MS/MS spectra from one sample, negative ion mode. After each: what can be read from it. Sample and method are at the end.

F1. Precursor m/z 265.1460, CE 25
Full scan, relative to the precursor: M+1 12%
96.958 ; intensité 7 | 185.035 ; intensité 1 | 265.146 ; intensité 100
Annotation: Ion formula probably C12H25O4S-. This scan alone may not settle the call. Elutes at 11.3 min.

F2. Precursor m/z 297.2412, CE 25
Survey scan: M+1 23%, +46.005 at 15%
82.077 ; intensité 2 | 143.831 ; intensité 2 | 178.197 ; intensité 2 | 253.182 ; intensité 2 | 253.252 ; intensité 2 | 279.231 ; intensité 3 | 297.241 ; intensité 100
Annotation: Losses from the precursor: H2O to 279.231, CO2 to 253.252. Ion formula probably C18H33O3-. Elutes at 11.3 min.

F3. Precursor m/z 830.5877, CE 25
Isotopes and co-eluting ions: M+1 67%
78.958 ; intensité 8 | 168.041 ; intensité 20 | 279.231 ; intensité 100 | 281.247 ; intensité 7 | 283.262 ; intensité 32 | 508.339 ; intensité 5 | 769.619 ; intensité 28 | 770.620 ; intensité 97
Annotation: Likely formula C44H84NO8P ([M+HCOO]-, ion C45H85NO10P-). Likely class: Glycerophospholipids. This scan alone may not settle the call. Confidence 0.93. Elutes at 11.4 min.

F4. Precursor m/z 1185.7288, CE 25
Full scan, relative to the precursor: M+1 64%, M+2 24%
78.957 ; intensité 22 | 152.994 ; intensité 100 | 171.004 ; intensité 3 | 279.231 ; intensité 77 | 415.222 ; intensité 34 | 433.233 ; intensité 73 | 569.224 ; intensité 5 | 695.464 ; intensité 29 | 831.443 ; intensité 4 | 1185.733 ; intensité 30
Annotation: Likely formula C63H112O16P2 ([M-H]-, ion C63H111O16P2-). Likely class: Glycerophospholipids. Confidence 0.74. Elutes at 11.4 min.
Possible structures for C63H112O16P2 [M-H]- (probability): CCCCCC=CCC=CCCCCCCCC(=O)OCC(O)COP(=O)(O)OCC(O)COP(=O)(O)OCC(COC(=O)CCCCCCCC=CCC=CCCCCC)OC(=O)CCCCCCCC=CCC=CCCCCC, p=43%; 1,2,2'-trilinoleoyl-,1'-monolysocardiolipin, CCCCCC=CCC=CCCCCCCCC(=O)OCC(COP(=O)(O)OCC(O)COP(=O)(O)OCC(CO)OC(=O)CCCCCCCC=CCC=CCCCCC)OC(=O)CCCCCCCC=CCC=CCCCCC, p=15%; none of these, p=42%

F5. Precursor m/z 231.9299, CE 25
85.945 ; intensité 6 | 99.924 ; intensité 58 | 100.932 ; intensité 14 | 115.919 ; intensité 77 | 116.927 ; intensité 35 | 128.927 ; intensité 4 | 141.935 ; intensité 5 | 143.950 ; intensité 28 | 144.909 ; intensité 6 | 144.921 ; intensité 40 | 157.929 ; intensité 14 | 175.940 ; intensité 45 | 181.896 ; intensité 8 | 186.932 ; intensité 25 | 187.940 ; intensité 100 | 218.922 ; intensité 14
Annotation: Reads as inorganic or metal-containing ion. Confidence 0.80. Elutes at 11.4 min.

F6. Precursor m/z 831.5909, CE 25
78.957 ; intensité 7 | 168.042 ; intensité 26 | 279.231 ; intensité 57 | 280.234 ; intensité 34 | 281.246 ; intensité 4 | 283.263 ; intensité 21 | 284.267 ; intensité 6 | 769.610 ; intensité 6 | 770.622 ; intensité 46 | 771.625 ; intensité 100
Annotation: Ion formula probably C45H85NO10P-. The selected precursor is its M+1 isotope peak. Elutes at 11.4 min.

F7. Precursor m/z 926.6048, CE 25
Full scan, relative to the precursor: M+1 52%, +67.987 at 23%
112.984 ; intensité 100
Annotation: Ion formula probably C48H90NNaO12P-. Another ion of the same compound would help confirm this. Confidence 0.67. Elutes at 11.4 min.

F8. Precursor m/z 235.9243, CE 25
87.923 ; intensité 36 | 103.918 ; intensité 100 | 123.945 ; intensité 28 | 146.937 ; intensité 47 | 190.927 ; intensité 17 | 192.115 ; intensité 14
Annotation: Reads as inorganic or metal-containing ion. Confidence 0.80. Elutes at 11.4 min.

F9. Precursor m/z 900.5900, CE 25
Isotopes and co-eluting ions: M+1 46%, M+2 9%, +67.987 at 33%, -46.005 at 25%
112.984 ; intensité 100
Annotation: Ion formula C48H87NO12P-; adduct and structure open. Another ion of the same compound would help confirm this. Some main peaks are unassigned, so the spectrum may be mixed. Elutes at 11.4 min.

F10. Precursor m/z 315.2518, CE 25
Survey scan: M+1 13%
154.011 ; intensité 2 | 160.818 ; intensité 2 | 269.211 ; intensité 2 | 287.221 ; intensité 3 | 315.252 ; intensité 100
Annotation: Losses from the precursor: C2H4 to 287.221. Ion formula probably C18H35O4-. Elutes at 11.5 min.

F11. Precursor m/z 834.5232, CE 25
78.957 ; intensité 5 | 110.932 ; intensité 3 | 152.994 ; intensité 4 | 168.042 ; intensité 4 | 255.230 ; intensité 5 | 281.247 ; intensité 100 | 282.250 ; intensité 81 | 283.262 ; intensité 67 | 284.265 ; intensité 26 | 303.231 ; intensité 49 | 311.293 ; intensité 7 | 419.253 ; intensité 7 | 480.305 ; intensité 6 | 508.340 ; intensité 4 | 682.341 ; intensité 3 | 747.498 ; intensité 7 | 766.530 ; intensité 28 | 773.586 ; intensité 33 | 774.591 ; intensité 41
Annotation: Probably PS 40:6, C46H78NO10P, as [M-H]-. Confidence 0.80. The spectrum may be mixed. Elutes at 11.5 min.

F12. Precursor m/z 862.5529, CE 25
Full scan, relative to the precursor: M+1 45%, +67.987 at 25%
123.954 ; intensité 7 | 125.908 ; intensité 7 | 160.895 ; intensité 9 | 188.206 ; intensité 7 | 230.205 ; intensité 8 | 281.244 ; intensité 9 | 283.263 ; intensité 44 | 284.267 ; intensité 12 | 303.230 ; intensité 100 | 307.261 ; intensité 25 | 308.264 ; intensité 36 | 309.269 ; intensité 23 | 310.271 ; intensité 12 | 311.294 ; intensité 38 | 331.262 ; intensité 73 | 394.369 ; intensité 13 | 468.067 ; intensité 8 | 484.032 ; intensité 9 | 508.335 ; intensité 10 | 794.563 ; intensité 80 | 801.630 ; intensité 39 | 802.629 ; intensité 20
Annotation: Probably PE 40:4, C45H82NO8P, as [M-H+HCOONa]-. Another ion of the same compound would help confirm this. Confidence 0.84. Elutes at 11.5 min.

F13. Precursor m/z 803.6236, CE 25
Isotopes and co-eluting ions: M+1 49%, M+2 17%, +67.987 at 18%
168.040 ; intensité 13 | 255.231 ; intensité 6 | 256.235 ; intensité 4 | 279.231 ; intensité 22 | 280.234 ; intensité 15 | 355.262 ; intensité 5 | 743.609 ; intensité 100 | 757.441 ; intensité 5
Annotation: Ion formula C44H88N2O8P-; adduct and structure open. Elutes at 11.5 min.

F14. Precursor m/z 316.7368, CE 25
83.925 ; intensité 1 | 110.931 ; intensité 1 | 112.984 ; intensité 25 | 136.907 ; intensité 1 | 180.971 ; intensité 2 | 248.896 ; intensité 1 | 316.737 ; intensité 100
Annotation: Reads as inorganic or metal-containing ion. Confidence 0.80. Elutes at 11.5 min.

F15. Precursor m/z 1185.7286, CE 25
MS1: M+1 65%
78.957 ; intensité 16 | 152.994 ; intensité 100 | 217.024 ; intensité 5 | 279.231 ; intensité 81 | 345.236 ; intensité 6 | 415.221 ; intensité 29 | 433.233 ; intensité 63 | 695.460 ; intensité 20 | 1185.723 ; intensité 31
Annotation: Likely formula C63H112O16P2 ([M-H]-, ion C63H111O16P2-). Likely class: Glycerophospholipids. Confidence 0.74. Elutes at 11.5 min.
Possible structures for C63H112O16P2 [M-H]- (probability): CCCCCC=CCC=CCCCCCCCC(=O)OCC(O)COP(=O)(O)OCC(O)COP(=O)(O)OCC(COC(=O)CCCCCCCC=CCC=CCCCCC)OC(=O)CCCCCCCC=CCC=CCCCCC, p=43%; 1,2,2'-trilinoleoyl-,1'-monolysocardiolipin, CCCCCC=CCC=CCCCCCCCC(=O)OCC(COP(=O)(O)OCC(O)COP(=O)(O)OCC(CO)OC(=O)CCCCCCCC=CCC=CCCCCC)OC(=O)CCCCCCCC=CCC=CCCCCC, p=15%; none of these, p=42%

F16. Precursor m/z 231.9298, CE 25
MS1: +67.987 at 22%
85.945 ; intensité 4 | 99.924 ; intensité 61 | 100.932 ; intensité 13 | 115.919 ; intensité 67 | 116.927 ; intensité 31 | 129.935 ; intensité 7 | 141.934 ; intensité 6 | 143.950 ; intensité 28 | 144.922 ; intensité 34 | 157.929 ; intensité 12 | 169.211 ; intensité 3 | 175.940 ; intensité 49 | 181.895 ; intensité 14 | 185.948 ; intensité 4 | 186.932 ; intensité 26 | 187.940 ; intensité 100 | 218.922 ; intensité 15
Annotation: Reads as inorganic or metal-containing ion. Confidence 0.80. Elutes at 11.5 min.

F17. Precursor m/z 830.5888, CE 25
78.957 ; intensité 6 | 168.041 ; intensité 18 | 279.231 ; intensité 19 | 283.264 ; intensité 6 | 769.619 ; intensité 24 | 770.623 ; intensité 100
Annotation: Ion formula C45H85NO10P-; adduct and structure open. This scan alone may not settle the call. The spectrum may be mixed. Elutes at 11.5 min.

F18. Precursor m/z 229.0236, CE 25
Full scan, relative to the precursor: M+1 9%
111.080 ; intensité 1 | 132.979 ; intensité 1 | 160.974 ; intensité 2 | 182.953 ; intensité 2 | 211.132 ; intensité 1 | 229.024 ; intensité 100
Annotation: Reads as inorganic or metal-containing ion. This scan alone may not settle the call. Confidence 0.78. Elutes at 11.6 min.

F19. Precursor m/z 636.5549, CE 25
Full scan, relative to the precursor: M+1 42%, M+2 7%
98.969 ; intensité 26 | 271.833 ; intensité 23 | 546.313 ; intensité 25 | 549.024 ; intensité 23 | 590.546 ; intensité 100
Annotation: Ion formula C39H74NO5-; adduct and structure open. This scan alone may not settle the call. Confidence 0.96. Elutes at 11.6 min.

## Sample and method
Instrument: Thermo Q Exactive Plus Orbitrap
Preparation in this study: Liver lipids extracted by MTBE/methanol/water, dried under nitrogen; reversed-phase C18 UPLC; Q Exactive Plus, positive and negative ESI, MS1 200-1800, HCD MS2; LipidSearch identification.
Run type: pooled QC
Method: negative mode, reversed phase C18
This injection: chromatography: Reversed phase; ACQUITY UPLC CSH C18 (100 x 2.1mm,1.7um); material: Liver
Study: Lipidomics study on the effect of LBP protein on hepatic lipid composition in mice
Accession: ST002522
